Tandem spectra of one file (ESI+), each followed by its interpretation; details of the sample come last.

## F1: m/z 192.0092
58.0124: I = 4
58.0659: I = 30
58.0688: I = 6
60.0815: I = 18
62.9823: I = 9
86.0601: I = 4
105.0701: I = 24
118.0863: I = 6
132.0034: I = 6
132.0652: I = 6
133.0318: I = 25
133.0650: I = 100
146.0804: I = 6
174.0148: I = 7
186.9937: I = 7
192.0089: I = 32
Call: Composition C4H11KNO3S+; not identified further. Another ion of the same compound would help confirm this. Elutes at 0.6 min.

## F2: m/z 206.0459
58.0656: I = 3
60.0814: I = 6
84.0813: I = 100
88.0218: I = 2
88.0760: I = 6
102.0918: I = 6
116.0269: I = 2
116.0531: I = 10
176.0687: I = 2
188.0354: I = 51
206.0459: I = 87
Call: Likely formula C5H13NO4S ([M+Na]+, ion C5H13NNaO4S+). Class: Organic sulfonic acids and derivatives. Estimated probability 0.77. Elutes at 0.7 min.
Annotated peaks: 206.0459 = precursor; 188.0354 = C5H11NNaO3S+ (H2O lost); 102.0918 = C5H12NO+ (HNaO3S lost); 88.0760 = C4H10NO+ (CH3NaO3S lost); 84.0813 = C5H10N+ (H3NaO4S lost); 60.0814 = C3H10N+ (C2H3NaO4S lost)

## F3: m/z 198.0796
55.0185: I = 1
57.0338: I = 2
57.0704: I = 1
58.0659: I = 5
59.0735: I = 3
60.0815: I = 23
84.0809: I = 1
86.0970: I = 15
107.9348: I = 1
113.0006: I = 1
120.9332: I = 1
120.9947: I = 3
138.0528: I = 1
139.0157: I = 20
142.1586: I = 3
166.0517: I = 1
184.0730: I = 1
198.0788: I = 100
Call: Low-mass fragments fit 86.0970 C5H12N+, 84.0809 C5H10N+. No confident formula. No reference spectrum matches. Elutes at 0.7 min.

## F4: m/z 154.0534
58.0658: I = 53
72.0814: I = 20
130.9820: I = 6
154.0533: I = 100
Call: [M+H]+ of C4H11NO3S, probably 2-(Dimethylamino)ethanesulfonic acid, CN(C)CCS(=O)(=O)O. Class: Organic sulfonic acids and derivatives. Estimated probability 0.74. Elutes at 0.7 min.
Possible structures for C4H11NO3S [M+H]+ (probability): 2-(Dimethylamino)ethanesulfonic acid, CN(C)CCS(=O)(=O)O, p=74%; other, p=26%
Annotated peaks: 154.0533 = precursor; 72.0814 = C4H10N+ (H2O3S lost); 58.0658 = C3H8N+ dimethyliminium

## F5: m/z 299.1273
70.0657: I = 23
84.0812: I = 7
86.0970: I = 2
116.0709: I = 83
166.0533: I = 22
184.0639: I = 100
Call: Low-mass fragments fit 116.0709 C5H10NO2+, 84.0812 C5H10N+, 70.0657 C4H8N+. Commonly read as 70.0657 (proline immonium), though other structures fit. Formula candidates: C10H23N2O6S+ 0.14. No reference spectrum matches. Elutes at 0.7 min.

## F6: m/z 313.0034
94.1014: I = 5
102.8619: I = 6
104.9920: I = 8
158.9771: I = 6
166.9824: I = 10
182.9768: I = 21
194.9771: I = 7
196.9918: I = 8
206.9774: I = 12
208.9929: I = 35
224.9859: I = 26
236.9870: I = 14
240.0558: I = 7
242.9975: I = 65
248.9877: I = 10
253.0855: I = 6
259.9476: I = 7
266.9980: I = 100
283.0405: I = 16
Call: Best ion formula, uncertain: C14H11Cl2O4+. Estimated probability 0.74. Elutes at 0.7 min.
Annotated peaks: 266.9980 = C13H9Cl2O2+ (CH2O2 lost); 248.9877 = C13H7Cl2O+ (CH2O2 + H2O lost); 242.9975 = C11H9Cl2O2+ (C3H2O2 lost); 236.9870 = C12H7Cl2O+ (C2H4O3 lost); 208.9929 = C11H7Cl2+ (C3H4O4 lost); 206.9774 = C11H5Cl2+ (C3H6O4 lost); 196.9918 = C10H7Cl2+ (C4H4O4 lost); 194.9771 = C10H5Cl2+ (C4H6O4 lost); 182.9768 = C9H5Cl2+ (C5H6O4 lost); 158.9771 = C7H5Cl2+ (C7H6O4 lost)

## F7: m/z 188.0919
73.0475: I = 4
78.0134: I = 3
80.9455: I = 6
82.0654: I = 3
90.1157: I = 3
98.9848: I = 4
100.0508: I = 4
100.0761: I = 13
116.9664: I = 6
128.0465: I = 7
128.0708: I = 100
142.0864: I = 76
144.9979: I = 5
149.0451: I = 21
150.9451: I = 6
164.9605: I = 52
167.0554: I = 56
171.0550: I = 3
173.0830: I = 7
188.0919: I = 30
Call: Composition C8H14NO4+; not identified further. This scan alone may not settle the call. Estimated probability 0.98. Elutes at 0.8 min.
Possible structures for C8H15NO5 [M+H-H2O]+ (probability): 2-(Acetylamino)-2,6-Dideoxy-Alpha-Galactopyranose, CC(=O)NC1C(O)OC(C)C(O)C1O, p=30%; 3-acetamido-3,6-dideoxy-glucose, CC(=O)NC1C(O)C(C)OC(O)C1O, p=15%; other, p=55%
Annotated peaks: 188.0919 = precursor; 142.0864 = C7H12NO2+ (CH2O2 lost); 128.0708 = C6H10NO2+ (C2H4O2 lost); 100.0761 = C5H10NO+ (C3H4O3 lost)

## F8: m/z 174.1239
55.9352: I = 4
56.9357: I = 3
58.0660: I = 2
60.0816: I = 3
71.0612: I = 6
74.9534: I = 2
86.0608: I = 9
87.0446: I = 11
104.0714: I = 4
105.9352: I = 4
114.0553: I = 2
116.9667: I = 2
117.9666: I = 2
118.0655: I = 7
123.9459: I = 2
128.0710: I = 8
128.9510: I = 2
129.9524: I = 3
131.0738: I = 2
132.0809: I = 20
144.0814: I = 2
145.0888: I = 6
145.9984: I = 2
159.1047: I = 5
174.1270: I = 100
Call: Low-mass fragments fit 128.0710 C6H10NO2+, 114.0553 C5H8NO2+, 104.0714 C4H10NO2+, 87.0446 C4H7O2+, 86.0608 C4H8NO+. No confident formula. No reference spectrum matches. Elutes at 0.8 min.

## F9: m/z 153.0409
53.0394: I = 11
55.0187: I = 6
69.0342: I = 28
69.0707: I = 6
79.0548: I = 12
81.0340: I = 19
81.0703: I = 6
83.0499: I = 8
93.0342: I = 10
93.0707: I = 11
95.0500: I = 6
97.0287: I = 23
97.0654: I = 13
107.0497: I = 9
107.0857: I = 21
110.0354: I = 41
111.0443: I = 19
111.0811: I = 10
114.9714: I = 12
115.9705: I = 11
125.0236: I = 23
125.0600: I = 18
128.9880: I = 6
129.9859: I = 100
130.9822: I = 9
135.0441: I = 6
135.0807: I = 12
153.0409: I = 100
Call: Best ion formula, uncertain: C5H5N4O2+. Elutes at 0.8 min.

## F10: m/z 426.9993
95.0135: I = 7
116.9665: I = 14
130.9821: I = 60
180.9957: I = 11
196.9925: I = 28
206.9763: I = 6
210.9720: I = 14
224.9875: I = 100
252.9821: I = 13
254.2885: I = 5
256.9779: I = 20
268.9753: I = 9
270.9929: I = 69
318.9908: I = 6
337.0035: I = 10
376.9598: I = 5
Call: Likely inorganic or metal-containing ion. Estimated probability 0.80. Elutes at 0.9 min.

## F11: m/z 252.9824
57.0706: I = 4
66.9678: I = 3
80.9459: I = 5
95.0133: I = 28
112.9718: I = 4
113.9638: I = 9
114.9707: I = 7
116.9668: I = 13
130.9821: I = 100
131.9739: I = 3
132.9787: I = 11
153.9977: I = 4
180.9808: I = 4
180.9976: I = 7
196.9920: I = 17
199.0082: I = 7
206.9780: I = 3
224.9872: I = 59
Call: Likely inorganic or metal-containing ion. Estimated probability 0.65. Elutes at 0.9 min.

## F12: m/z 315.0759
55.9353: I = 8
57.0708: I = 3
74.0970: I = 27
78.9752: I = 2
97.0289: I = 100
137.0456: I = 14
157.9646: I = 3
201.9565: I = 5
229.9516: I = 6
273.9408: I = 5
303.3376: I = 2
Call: Low-mass fragments fit 97.0289 C5H5O2+, 74.0970 C4H12N+. Formula candidates: C11H15N4O5S+ 0.23. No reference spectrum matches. Elutes at 0.9 min.

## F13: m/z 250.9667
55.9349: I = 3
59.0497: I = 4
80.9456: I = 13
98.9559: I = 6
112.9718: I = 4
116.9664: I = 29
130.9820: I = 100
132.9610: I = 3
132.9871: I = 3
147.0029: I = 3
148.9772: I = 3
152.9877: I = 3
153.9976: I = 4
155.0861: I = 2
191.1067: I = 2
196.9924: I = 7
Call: Likely inorganic or metal-containing ion. Estimated probability 0.80. Elutes at 0.9 min.

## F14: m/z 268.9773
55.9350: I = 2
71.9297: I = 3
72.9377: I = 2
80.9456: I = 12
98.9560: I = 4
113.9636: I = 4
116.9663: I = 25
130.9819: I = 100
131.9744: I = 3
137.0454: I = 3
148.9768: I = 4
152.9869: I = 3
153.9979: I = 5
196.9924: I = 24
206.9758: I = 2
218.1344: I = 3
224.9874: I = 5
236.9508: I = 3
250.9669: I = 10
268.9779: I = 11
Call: Likely inorganic or metal-containing ion. Estimated probability 0.80. Elutes at 1.0 min.

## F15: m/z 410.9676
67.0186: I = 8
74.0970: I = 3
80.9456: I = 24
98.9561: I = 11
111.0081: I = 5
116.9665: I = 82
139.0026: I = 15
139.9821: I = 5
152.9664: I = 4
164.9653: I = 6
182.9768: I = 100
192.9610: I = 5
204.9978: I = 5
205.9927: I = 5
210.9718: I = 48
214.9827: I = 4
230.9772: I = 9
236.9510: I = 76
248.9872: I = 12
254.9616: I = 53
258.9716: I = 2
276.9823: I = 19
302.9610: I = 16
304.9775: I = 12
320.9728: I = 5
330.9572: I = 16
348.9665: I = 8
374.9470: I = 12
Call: Likely inorganic or metal-containing ion. Estimated probability 0.80. Elutes at 1.0 min.

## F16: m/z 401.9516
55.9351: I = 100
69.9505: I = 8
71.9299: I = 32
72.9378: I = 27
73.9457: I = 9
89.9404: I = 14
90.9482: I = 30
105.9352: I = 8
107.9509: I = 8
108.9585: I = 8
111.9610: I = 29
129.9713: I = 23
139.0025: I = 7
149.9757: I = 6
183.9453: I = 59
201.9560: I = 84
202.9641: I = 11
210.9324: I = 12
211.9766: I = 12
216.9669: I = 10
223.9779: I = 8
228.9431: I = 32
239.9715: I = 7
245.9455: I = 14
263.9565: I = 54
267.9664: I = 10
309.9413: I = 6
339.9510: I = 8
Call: Likely inorganic or metal-containing ion. Estimated probability 0.80. Elutes at 1.0 min.

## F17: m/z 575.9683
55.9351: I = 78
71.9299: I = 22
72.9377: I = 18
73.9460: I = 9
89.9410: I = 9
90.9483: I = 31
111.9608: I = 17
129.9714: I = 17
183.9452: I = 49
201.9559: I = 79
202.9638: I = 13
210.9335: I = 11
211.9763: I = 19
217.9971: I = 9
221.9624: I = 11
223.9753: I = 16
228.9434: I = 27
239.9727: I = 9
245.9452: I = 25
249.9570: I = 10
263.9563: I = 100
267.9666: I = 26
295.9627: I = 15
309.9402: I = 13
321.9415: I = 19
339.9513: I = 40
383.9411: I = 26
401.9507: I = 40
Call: Likely inorganic or metal-containing ion. Estimated probability 0.80. Elutes at 1.0 min.

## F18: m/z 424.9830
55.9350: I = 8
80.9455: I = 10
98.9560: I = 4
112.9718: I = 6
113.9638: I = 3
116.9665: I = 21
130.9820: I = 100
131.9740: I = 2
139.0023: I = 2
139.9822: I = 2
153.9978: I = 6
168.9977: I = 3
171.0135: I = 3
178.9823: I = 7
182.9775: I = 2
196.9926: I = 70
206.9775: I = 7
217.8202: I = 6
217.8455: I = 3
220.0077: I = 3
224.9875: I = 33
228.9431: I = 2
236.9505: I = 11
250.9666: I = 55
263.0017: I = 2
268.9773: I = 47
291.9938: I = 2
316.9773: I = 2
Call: Likely inorganic or metal-containing ion. Estimated probability 0.80. Elutes at 1.0 min.

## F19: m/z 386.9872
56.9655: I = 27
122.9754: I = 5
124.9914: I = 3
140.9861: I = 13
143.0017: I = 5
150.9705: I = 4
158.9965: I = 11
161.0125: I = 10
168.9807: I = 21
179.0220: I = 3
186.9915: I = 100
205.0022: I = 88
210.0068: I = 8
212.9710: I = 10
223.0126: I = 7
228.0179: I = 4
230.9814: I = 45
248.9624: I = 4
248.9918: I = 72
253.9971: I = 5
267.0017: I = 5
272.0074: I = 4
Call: Likely metal adduct ion. Estimated probability 0.82. Elutes at 1.0 min.

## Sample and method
Source given for the study: environmental samples
MS platform: Q Exactive HF
Preparation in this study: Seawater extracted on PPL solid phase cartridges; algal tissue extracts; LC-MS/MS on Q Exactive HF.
Material: algal tissue extract
Setting: kelp forest site 1
Project: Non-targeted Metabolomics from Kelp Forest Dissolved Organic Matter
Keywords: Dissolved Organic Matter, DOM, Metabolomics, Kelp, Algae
